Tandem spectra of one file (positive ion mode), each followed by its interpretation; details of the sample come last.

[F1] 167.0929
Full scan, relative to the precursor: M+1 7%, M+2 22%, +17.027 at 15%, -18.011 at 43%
+++ [> 50 %]: 167.0932 [C7H11N4O+ (precursor)]. ++ [10–50 %]: 150.1028 / 150.0668 [C7H8N3O+ (NH3 lost)] / 140.0821 [C6H10N3O+ (HCN lost)] / 139.0981 [C6H11N4+ (CO lost)] / 125.0825 [C5H9N4+ (C2H2O lost)] / 124.0873 [C6H10N3+ (HNCO lost)] / 122.0717 [C6H8N3+ (CH3NO lost)] / 120.0812 / 110.0718 [C5H8N3+ (C2H3NO lost)] / 97.0767 [C5H9N2+ (C2H2N2O lost)] / 83.0612 [C4H7N2+ (C3H4N2O lost)]. + [≤ 10 %]: 149.0825 [C7H9N4+ (H2O lost)] / 149.0712 / 148.0871 / 140.1187 / 139.0867 / 138.1028 / 136.0871 / 126.1029 / 126.0666 [C5H8N3O+ (C2H3N lost)] / 125.1076 / 123.0920 / 121.0763 / 112.0874 [C5H10N3+ (C2HNO lost)] / 109.0766 [C6H9N2+ (CH2N2O lost)] / 108.0561 [C5H6N3+ (C2H5NO lost)] / 100.0511 [C3H6N3O+ (C4H5N lost)] / 98.0718 [C4H8N3+ (C3H3NO lost)] / 95.0610 [C5H7N2+ (C2H4N2O lost)] / 81.0454 [C4H5N2+ (C3H6N2O lost)] / 71.0612 [C3H7N2+ (C4H4N2O lost)] / 70.0659 [C4H8N+ (C3H3N3O lost)] / 69.0455 [C3H5N2+ (C4H6N2O lost)] / 58.0660 [C3H8N+ (C4H3N3O lost)] / 56.0503 [C3H6N+ (C4H5N3O lost)].
Assignment: Ion formula probably C7H11N4O+. RT 46 s. CE 35.

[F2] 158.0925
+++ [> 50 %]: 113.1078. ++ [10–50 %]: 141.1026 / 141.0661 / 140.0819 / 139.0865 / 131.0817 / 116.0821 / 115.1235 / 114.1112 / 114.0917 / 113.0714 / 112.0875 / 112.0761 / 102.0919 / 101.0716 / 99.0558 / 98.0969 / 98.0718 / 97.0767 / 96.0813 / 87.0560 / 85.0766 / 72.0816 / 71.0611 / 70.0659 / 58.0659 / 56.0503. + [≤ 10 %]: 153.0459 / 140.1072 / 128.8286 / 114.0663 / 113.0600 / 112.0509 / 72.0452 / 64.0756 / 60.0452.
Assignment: Neutral losses: H2O to 140.0819. Fragments with one fitting formula: 141.0661 C6H9N2O2+, 140.0819 C6H10N3O+, 131.0817 C5H11N2O2+, 116.0821 C4H10N3O+, 114.0917 C6H12NO+, 114.0663 C4H8N3O+, 113.0714 C5H9N2O+, 113.0600 C6H9O2+, 112.0875 C5H10N3+, 112.0761 C6H10NO+, 112.0509 C4H6N3O+, 102.0919 C5H12NO+, 101.0716 C4H9N2O+, 99.0558 C4H7N2O+, 98.0718 C4H8N3+, 97.0767 C5H9N2+, 96.0813 C6H10N+, 87.0560 C3H7N2O+, 85.0766 C4H9N2+, 72.0816 C4H10N+, 72.0452 C3H6NO+, 71.0611 C3H7N2+, 70.0659 C4H8N+, 58.0659 C3H8N+. Possible markers: 70.0659 (proline immonium). The spectrum may be mixed. RT 47 s. CE 35.

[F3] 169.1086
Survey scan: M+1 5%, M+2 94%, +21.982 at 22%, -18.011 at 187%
+++ [> 50 %]: 169.1089 [C7H13N4O+ (precursor)] / 128.9539 / 127.0982 [C5H11N4+ (C2H2O lost)]. ++ [10–50 %]: 152.1185 / 152.0821 [C7H10N3O+ (NH3 lost)] / 151.0984 [C7H11N4+ (H2O lost)] / 151.0870 / 150.1028 / 128.0822 [C5H10N3O+ (C2H3N lost)] / 127.0869 [C6H11N2O+ (CH2N2 lost)] / 126.1029 [C6H12N3+ (HNCO lost)] / 125.1078 / 125.0715 [C6H9N2O+ (CH4N2 lost)] / 124.0874 [C6H10N3+ (CH3NO lost)] / 123.0919 / 113.0714 [C5H9N2O+ (C2H4N2 lost)] / 112.0873 [C5H10N3+ (C2H3NO lost)] / 111.0558 [C5H7N2O+ (C2H6N2 lost)] / 110.0718 [C5H8N3+ (C2H5NO lost)] / 109.0765 [C6H9N2+ (CH4N2O lost)] / 99.0560 [C4H7N2O+ (C3H6N2 lost)] / 98.0719 [C4H8N3+ (C3H5NO lost)] / 97.0767 [C5H9N2+ (C2H4N2O lost)] / 95.0611 [C5H7N2+ (C2H6N2O lost)] / 87.0923 [C4H11N2+ (C3H2N2O lost)] / 83.0611 [C4H7N2+ (C3H6N2O lost)] / 73.0768 [C3H9N2+ (C4H4N2O lost)] / 70.0659 [C4H8N+ (C3H5N3O lost)] / 56.0504 [C3H6N+ (C4H7N3O lost)]. + [≤ 10 %]: 151.1061 / 141.1027 / 141.0665 / 140.0821 [C6H10N3O+ (CH3N lost)] / 126.0668 [C5H8N3O+ (C2H5N lost)] / 124.0509 [C5H6N3O+ (C2H7N lost)] / 98.0608 [C5H8NO+ (C2H5N3 lost)].
Assignment: Ion formula probably C7H13N4O+. RT 46 s. CE 35.

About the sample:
Sample origin: Bacteroides thetaiotaomicron
MS platform: Thermo Q-Exactive HF
This injection: strain: ATCC 29148; treatment: 13C-labelled inulin tracer; method: HILIC-HRMS; time: 24 h; material: microbial cells
Title: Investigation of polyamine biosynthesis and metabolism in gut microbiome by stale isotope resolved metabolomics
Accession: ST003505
